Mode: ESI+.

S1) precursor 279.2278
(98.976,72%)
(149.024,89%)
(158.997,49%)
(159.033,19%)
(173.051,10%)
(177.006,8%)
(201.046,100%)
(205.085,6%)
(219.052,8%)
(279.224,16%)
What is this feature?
Tentative composition C16H32NaO2+. Another ion of the same compound would help confirm this. Some main peaks are unassigned, so the spectrum may be mixed. RT 2.3 min.

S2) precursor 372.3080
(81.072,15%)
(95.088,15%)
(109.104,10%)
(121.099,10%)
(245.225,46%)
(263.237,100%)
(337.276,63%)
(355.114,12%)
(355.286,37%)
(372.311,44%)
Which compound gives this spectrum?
A weak lead: MG 18:2, C21H38O4, [M+NH4]+. This scan alone may not settle the call. RT 2.4 min.

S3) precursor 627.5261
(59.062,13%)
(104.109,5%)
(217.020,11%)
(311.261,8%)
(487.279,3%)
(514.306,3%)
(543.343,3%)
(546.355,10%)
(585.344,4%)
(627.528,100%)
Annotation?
Tentative composition C36H71N2O6+. Another ion of the same compound would help confirm this. RT 2.4 min.

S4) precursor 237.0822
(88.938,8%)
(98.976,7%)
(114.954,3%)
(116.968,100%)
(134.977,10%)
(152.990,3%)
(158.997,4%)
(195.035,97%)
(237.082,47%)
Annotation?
Reads as calcium adduct ion (CaC8H21O3S+). RT 2.4 min.

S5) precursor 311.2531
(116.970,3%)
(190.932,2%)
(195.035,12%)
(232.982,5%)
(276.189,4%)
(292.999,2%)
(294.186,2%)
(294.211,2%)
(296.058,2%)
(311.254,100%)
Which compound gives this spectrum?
Tentative composition C17H36NaO3+. Another ion of the same compound would help confirm this. RT 2.4 min.

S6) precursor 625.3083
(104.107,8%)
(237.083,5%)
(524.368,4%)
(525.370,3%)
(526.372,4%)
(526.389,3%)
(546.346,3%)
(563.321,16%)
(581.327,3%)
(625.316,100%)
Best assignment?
By mass alone: 104.107 C5H14NO+. Commonly read as 104.107 (choline), though other structures fit. No formula scored well. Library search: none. RT 2.5 min.

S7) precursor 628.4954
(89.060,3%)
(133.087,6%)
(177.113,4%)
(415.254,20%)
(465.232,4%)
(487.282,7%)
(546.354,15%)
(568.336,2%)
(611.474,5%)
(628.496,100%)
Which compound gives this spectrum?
Mass differences fit NH3 to 611.474. C32H70NO10+; most likely C32H66O10 as [M+NH4]+. No structure assigned. Likely class: Organooxygen compounds. RT 2.5 min.
Possible structures for C32H66O10 [M+NH4]+ (probability): 0.44 CCCCCCCCCCCCCCOCCOCCOCCOCCOCCOCCOCCOCCOCCO; 0.03 CCCCCCCCCCCCC(C)OCCOCCOCCOCCOCCOCCOCCOCCOCCO (in silico); 0.53 something else

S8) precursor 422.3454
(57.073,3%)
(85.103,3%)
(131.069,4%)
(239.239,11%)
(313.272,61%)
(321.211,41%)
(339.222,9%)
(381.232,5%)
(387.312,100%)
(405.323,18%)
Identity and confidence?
Mass differences fit NH3 to 405.323, H2O + NH3 to 387.312. [M+NH4]+ of C22H44O6; a weak lead is [3-(2,3-dihydroxypropoxy)-2-hydroxypropyl] hexadecanoate, CCCCCCCCCCCCCCCC(=O)OCC(O)COCC(O)CO or something close to it. Likely class: Glycerolipids. RT 2.5 min.
Possible structures for C22H44O6 [M+NH4]+ (probability): 0.62 [3-(2,3-dihydroxypropoxy)-2-hydroxypropyl] hexadecanoate, CCCCCCCCCCCCCCCC(=O)OCC(O)COCC(O)CO; 0.06 CC(C)CCCCCCCCCCCCC(=O)OCC(O)COCC(O)CO; 0.03 [2-(2,3-dihydroxypropoxy)-3-hydroxypropyl] hexadecanoate, CCCCCCCCCCCCCCCC(=O)OCC(CO)OCC(O)CO; 0.29 something else

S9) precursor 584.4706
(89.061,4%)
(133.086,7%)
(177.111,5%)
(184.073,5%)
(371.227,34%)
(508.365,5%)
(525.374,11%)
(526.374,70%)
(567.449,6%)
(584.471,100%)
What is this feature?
Ion formula C30H66NO9+; adduct and structure open. This scan alone may not settle the call. RT 2.5 min.

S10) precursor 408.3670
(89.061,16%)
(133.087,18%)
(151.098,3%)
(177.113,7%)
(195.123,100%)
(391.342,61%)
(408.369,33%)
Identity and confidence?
Mass differences fit NH3 to 391.342. [M+NH4]+ of C22H46O5; a weak lead is 2-[2-[2-(2-tetradecoxyethoxy)ethoxy]ethoxy]ethanol, CCCCCCCCCCCCCCOCCOCCOCCOCCO or something close to it. Likely class: Organooxygen compounds. RT 2.7 min.
Possible structures for C22H46O5 [M+NH4]+ (probability): 0.51 2-[2-[2-(2-tetradecoxyethoxy)ethoxy]ethoxy]ethanol, CCCCCCCCCCCCCCOCCOCCOCCOCCO; 0.49 something else

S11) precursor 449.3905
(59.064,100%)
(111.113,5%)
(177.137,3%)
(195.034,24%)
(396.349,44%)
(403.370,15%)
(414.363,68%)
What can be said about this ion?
Tentative composition C24H53N2O5+. Another ion of the same compound would help confirm this. RT 2.7 min.

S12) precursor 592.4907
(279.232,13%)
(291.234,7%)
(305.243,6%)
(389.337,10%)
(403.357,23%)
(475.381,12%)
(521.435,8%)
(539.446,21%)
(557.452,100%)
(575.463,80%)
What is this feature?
Tentative composition C36H66NO5+. Another ion of the same compound would help confirm this. RT 2.7 min.

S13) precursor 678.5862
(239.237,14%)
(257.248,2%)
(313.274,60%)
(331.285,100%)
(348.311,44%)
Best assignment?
Tentative composition C38H80NO8+. Another ion of the same compound would help confirm this. RT 2.8 min.

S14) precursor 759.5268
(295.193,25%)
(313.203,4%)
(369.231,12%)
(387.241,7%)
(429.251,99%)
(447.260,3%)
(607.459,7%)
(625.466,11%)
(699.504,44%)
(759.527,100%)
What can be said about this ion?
A weak lead: PC 32:4;O, C40H72NO9P, [M+NH4]+. This scan alone may not settle the call. RT 2.8 min.

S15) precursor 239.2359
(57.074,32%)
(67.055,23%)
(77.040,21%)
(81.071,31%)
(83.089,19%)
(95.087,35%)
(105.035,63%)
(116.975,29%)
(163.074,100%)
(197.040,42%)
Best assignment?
Ion formula C16H31O+; adduct and structure open. This scan alone may not settle the call. Some main peaks are unassigned, so the spectrum may be mixed. RT 2.9 min.

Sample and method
Sample origin: Homo sapiens
Clinical group: healthy control
Method: positive mode QTOF
Material: fasted plasma
Study: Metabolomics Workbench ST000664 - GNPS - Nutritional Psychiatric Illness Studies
